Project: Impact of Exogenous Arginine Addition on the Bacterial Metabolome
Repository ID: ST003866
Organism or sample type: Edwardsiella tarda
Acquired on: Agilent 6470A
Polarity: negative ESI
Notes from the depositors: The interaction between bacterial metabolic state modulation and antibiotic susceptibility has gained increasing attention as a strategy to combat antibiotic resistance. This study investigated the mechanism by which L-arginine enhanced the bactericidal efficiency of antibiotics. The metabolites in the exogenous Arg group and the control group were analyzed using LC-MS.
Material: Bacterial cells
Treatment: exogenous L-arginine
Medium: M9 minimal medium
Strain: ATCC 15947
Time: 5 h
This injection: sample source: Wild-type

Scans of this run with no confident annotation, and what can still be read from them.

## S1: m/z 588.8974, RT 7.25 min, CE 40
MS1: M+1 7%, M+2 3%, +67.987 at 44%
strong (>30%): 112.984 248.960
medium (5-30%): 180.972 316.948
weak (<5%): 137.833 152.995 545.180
Reads as inorganic or metal-containing ion. Estimated probability 0.80.

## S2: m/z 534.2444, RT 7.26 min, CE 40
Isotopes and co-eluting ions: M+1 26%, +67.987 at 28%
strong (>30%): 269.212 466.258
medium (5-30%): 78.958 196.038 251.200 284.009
Tentative formulas, best first: C24H41NO10P- 0.48. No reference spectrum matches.

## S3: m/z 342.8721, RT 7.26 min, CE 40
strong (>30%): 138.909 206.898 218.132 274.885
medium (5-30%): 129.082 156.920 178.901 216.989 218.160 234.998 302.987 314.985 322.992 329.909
Reads as inorganic or metal-containing ion. Estimated probability 0.80. The spectrum may be mixed.

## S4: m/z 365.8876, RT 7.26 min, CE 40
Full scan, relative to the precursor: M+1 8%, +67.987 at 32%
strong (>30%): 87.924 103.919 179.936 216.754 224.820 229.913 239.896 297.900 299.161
Reads as inorganic or metal-containing ion. Estimated probability 0.80.

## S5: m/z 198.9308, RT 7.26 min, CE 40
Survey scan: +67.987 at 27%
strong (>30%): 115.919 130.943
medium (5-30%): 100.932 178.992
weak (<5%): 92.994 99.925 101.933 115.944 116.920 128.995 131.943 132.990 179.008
Reads as inorganic or metal-containing ion. Estimated probability 0.80.

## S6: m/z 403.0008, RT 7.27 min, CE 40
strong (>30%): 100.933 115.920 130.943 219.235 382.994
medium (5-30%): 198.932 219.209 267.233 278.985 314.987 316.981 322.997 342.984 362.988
Reads as inorganic or metal-containing ion. Estimated probability 0.80. The spectrum may be mixed.

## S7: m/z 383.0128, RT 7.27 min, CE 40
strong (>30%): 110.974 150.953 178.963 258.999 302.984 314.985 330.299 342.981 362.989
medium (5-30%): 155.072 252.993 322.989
Reads as inorganic or metal-containing ion. Estimated probability 0.80. The spectrum may be mixed.

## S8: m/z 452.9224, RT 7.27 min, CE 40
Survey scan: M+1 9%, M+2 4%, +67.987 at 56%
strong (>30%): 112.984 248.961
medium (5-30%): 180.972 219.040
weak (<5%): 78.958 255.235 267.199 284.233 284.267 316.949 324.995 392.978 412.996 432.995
Reads as inorganic or metal-containing ion. Estimated probability 0.80.
